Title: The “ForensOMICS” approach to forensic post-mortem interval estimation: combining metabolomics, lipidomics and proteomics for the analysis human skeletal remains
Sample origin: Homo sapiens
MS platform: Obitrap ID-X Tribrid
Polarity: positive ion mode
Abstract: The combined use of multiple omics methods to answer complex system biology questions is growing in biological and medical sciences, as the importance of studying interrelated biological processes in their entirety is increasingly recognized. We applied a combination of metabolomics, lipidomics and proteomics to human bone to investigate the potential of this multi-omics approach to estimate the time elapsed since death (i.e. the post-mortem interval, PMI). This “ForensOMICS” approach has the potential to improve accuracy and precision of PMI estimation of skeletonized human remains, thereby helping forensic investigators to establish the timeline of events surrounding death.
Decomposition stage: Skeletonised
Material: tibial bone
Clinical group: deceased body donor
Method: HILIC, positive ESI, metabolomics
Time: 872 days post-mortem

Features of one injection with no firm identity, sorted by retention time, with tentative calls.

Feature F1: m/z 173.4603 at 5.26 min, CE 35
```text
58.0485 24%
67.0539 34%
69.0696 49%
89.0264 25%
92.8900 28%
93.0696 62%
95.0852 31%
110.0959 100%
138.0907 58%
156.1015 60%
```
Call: No confident match or formula. The spectrum may be mixed.

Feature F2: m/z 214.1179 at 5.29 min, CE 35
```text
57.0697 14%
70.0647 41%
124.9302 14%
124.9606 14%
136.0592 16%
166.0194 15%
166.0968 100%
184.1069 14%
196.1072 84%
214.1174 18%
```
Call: Composition C9H16N3O3+; not identified further. This scan alone may not settle the call.
Peaks:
214.1174 = C9H16N3O3+ (precursor)
196.1072 = C9H14N3O2+ (loss of H2O)
184.1069 = C8H14N3O2+ (loss of CH2O)
166.0968 = C8H12N3O+ (loss of CH4O2)
70.0647 = C4H8N+ (loss of C5H8N2O3)
57.0697 = C4H9+ (loss of C5H7N3O3)
Ranked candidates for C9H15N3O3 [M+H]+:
Cc1nc(NCC(C)(O)CO)cc(=O)[nH]1 0.11
something else 0.89

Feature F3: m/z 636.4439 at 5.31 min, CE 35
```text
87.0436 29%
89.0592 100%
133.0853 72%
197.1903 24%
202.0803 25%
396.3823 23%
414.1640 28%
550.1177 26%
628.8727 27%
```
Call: Ion formula probably C36H62NO8+. This scan alone may not settle the call. The spectrum may be mixed.
Peaks:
396.3823 = C25H50NO2+
87.0436 = C4H7O2+

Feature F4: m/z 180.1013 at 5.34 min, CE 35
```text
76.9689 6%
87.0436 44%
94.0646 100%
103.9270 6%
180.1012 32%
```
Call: C10H14NO2+; most likely C10H13NO2 as [M+H]+. No structure assigned.
Peaks:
180.1012 = C10H14NO2+ (precursor)
94.0646 = C6H8N+ (loss of C4H6O2)
87.0436 = C4H7O2+ (loss of C6H7N)
Ranked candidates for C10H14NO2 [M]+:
2-(4-methylpyridin-1-ium-1-yl)ethyl acetate, CC(=O)OCC[n+]1ccc(C)cc1 0.14
something else 0.86

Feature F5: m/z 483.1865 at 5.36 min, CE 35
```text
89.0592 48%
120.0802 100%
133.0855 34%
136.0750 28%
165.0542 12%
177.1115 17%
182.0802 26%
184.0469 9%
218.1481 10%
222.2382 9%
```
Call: Not annotated. The spectrum may be mixed.

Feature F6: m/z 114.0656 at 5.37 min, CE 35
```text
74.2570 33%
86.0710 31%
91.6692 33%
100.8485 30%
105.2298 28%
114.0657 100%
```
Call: Composition C4H8N3O+; not identified further. This scan alone may not settle the call.

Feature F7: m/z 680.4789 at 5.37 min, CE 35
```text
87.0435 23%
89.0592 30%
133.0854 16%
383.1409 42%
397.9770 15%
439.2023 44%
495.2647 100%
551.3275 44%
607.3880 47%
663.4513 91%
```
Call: C42H67NO4P+; most likely C42H63O4P as [M+NH4]+. No structure assigned.
Peaks:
663.4513 = C42H64O4P+ (loss of NH3)
607.3880 = C38H56O4P+ (loss of C4H11N)
551.3275 = C34H48O4P+ (loss of C8H19N)
495.2647 = C30H40O4P+ (loss of C12H27N)
439.2023 = C26H32O4P+
Ranked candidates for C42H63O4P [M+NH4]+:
Tris(2,4-di-tert-butylphenyl)phosphate, CC(C)(C)c1ccc(OP(=O)(Oc2ccc(C(C)(C)C)cc2C(C)(C)C)Oc2ccc(C(C)(C)C)cc2C(C)(C)C)c(C(C)(C)C)c1 0.30
something else 0.70

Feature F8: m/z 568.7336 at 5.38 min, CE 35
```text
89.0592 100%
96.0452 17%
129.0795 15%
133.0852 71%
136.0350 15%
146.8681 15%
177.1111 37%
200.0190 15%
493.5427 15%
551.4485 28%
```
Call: No annotation. The spectrum may be mixed.

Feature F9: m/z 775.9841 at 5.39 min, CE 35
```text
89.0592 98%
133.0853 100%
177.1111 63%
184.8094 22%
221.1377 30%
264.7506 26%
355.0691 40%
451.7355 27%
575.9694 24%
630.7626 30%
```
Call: Not annotated.

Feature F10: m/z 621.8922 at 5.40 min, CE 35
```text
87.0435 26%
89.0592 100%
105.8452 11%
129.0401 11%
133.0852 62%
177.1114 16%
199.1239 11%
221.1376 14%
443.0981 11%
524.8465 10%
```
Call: Unknown. The spectrum may be mixed.

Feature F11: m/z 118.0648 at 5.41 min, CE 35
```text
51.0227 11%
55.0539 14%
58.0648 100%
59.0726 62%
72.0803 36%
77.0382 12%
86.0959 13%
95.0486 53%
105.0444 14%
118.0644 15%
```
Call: Composition C8H8N+; not identified further. The spectrum may be mixed.

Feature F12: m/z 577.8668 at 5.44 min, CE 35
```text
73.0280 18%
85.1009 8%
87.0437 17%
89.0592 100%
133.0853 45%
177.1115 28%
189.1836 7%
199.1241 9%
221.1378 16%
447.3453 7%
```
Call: Unassigned. The spectrum may be mixed.

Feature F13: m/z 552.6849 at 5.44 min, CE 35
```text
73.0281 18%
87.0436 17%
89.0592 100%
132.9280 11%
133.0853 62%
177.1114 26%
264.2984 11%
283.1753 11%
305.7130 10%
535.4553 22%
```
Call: Unknown. The spectrum may be mixed.

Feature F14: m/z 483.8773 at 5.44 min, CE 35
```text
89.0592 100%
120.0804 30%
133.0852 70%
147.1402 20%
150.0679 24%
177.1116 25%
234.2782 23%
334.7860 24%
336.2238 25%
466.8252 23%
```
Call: No annotation. The spectrum may be mixed.

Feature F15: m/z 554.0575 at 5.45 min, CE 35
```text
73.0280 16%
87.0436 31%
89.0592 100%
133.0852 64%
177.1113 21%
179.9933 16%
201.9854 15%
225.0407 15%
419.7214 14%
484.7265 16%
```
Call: Unknown. The spectrum may be mixed.
